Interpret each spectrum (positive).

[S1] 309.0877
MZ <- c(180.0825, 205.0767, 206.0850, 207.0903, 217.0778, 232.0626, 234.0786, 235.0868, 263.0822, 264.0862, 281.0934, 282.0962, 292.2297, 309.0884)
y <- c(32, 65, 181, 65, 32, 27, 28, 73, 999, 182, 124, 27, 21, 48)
ion <- c(NA, "C14H9N2+", "C14H10N2+•", NA, NA, NA, NA, "C15H11N2O+ (loss of C2H2O3)", "C16H11N2O2+ (loss of CH2O2)", NA, "C16H13N2O3+ (loss of CO)", NA, NA, "C17H13N2O4+ precursor")
Assignment: [M+H]+ of C17H12N2O4, probably Flazin, O=C(O)c1cc2c([nH]c3ccccc32)c(-c2ccc(CO)o2)n1. Class: Harmala alkaloids. Observed at 4.4 min.
Candidates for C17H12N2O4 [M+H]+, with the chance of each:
Flazin, O=C(O)c1cc2c([nH]c3ccccc32)c(-c2ccc(CO)o2)n1: 0.81
other: 0.19

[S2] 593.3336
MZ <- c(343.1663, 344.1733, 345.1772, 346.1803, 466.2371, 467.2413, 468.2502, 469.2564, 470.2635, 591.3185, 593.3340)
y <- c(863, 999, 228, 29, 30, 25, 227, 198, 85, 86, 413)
ion <- c("C19H23N2O4+", "C19H24N2O4+•", NA, NA, NA, NA, "C26H34N3O5+", NA, NA, NA, "C33H45N4O6+ precursor")
Assignment: Likely formula C33H44N4O6 ([M+H]+, ion C33H45N4O6+). Class: Tetrapyrroles and derivatives. Observed at 4.5 min.
Candidates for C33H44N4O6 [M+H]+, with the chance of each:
CCC1=C(C)C(Cc2[nH]c(C=C3N=C(CC4NC(=O)C(C)C4CC)C(C)=C3CCC(=O)O)c(CCC(=O)O)c2C)NC1=O (in silico): 0.16
other: 0.84

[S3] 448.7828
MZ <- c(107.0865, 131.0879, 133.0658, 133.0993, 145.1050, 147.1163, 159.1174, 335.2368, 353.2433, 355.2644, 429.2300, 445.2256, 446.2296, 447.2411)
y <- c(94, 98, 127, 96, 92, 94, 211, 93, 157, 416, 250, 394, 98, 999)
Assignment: Fragments with one fitting formula: 159.1174 C12H15+, 107.0865 C8H11+. Observed at 5.2 min.

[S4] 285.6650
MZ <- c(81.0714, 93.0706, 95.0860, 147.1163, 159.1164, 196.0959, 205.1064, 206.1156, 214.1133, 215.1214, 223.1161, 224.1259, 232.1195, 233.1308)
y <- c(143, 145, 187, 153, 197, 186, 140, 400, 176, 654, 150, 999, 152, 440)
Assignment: Unassigned. Observed at 5.3 min.

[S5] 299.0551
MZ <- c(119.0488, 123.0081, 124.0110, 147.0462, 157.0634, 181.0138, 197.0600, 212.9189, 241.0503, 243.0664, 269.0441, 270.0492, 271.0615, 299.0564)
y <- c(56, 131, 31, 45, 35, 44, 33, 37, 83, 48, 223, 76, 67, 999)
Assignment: Ion formula C16H11O6+; adduct and structure open. Observed at 5.3 min.

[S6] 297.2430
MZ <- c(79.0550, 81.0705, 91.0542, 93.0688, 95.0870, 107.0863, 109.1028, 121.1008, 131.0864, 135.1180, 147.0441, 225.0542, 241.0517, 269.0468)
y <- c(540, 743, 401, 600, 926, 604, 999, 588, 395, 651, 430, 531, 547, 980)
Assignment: Ion formula C18H33O3+; adduct and structure open. Observed at 5.4 min.

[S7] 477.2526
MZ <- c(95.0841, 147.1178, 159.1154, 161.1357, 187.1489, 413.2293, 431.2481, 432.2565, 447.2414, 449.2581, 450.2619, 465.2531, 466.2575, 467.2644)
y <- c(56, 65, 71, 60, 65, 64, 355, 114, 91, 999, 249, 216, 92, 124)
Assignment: Ranked ion formulas (unconfirmed): C25H38N2O5P+ (52% of fragment height); C30H34N2NaO2+ (59% of fragment height). Mass differences fit CO to 449.2581, CH2O2 to 431.2481. Fragments with one fitting formula: 147.1178 C11H15+. Observed at 5.7 min.

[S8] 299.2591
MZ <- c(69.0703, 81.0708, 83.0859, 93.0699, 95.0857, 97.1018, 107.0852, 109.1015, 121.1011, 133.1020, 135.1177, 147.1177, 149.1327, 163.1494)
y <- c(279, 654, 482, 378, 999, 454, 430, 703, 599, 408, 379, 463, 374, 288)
ion <- c("C5H9+", "C6H9+", "C6H11+", "C7H9+", "C7H11+", "C7H13+", "C8H11+", "C8H13+", "C9H13+", "C10H13+", "C10H15+", "C11H15+", "C11H17+", "C12H19+")
Assignment: A weak lead: FA 18:1;O, C18H34O3, [M+H]+. Observed at 6.9 min.

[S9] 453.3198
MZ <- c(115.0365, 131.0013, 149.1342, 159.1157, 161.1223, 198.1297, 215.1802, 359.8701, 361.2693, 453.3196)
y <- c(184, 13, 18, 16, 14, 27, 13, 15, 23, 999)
ion <- c("C3H8NaO3+", NA, NA, NA, NA, NA, "C16H23+", NA, NA, "C24H46NaO6+ precursor")
Assignment: Likely formula C24H46O6 ([M+Na]+, ion C24H46NaO6+). A better scan would help confirm this. Observed at 7.1 min.

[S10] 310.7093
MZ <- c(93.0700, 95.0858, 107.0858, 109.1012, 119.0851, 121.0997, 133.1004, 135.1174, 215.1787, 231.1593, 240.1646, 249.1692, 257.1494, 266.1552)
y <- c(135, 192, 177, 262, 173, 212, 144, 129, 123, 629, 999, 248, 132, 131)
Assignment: Fragments with one fitting formula: 109.1012 C8H13+, 107.0858 C8H11+, 95.0858 C7H11+, 93.0700 C7H9+. Observed at 7.5 min.

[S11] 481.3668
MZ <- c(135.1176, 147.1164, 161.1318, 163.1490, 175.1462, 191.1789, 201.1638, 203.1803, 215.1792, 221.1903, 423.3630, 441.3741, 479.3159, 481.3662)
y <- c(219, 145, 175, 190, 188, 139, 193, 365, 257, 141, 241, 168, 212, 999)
ion <- c("C10H15+", "C11H15+", NA, "C12H19+", NA, NA, "C15H21+", "C15H23+", "C16H23+", "C15H25O+", "C30H47O+ (loss of H3NaO2)", "C30H49O2+ (loss of HNaO)", NA, "C30H50NaO3+ precursor")
Assignment: Likely formula C30H50O3 ([M+Na]+, ion C30H50NaO3+). Observed at 7.6 min.

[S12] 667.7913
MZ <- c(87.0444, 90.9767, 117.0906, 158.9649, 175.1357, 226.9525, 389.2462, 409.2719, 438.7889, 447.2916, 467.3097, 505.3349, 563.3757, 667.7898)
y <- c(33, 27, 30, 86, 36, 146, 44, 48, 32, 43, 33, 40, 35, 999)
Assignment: Likely inorganic or metal-containing ion. A better scan would help confirm this. Observed at 11.5 min.

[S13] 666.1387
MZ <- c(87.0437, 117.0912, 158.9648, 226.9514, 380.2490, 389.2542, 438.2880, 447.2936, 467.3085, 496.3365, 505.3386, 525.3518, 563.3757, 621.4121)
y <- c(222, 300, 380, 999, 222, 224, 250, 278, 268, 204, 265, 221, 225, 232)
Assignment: Fragments with one fitting formula: 117.0912 C6H13O2+, 87.0437 C4H7O2+. Observed at 11.5 min.

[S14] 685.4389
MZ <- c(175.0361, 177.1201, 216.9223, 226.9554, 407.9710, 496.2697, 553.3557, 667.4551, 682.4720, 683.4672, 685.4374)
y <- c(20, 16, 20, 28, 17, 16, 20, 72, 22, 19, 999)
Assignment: Ion formula probably C42H63NaO4P+. This ion alone may not settle the call. Observed at 11.6 min.

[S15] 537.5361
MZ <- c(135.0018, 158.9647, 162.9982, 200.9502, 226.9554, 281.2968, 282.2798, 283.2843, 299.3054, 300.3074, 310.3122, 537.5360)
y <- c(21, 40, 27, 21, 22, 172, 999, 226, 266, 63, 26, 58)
ion <- c(NA, NA, NA, NA, NA, "C18H37N2+", "C18H36NO+", NA, "C18H39N2O+", NA, NA, "C34H69N2O2+ precursor")
Assignment: [M+H]+ of C34H68N2O2; a weak lead is N-[2-(hexadecanoylamino)ethyl]hexadecanamide, CCCCCCCCCCCCCCCC(=O)NCCNC(=O)CCCCCCCCCCCCCCC or something close to it. Class: Fatty Acyls. Observed at 11.7 min.
Candidates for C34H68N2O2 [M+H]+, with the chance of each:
N-[2-(hexadecanoylamino)ethyl]hexadecanamide, CCCCCCCCCCCCCCCC(=O)NCCNC(=O)CCCCCCCCCCCCCCC: 0.68
other: 0.32

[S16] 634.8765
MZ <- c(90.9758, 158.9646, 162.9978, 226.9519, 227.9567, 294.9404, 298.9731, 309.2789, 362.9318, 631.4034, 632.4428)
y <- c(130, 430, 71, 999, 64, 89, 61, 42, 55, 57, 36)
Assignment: Likely inorganic or metal-containing ion. Observed at 11.9 min.

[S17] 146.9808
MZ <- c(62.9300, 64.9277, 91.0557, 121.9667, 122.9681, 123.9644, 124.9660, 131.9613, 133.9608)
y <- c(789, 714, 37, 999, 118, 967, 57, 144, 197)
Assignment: Likely inorganic or metal-containing ion. Observed at 12.2 min.

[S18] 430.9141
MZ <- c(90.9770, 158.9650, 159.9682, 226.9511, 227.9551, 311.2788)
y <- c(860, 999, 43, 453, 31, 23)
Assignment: Probably not a sample metabolite as such: salt cluster ion, C6H6O12Na7+. Observed at 12.2 min.

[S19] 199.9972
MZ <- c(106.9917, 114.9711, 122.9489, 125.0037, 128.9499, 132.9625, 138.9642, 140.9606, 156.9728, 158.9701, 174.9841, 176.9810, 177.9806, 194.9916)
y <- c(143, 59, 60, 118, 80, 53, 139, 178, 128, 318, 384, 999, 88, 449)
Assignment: Likely inorganic or metal-containing ion. Observed at 12.5 min.

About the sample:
Species: Mus musculus
MS platform: maXis
Study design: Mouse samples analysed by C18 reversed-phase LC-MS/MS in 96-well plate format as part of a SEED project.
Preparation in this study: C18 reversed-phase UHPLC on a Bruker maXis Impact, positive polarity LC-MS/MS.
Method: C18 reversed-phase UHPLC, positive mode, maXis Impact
Study: SEED - select analysis files
Tags: SEED
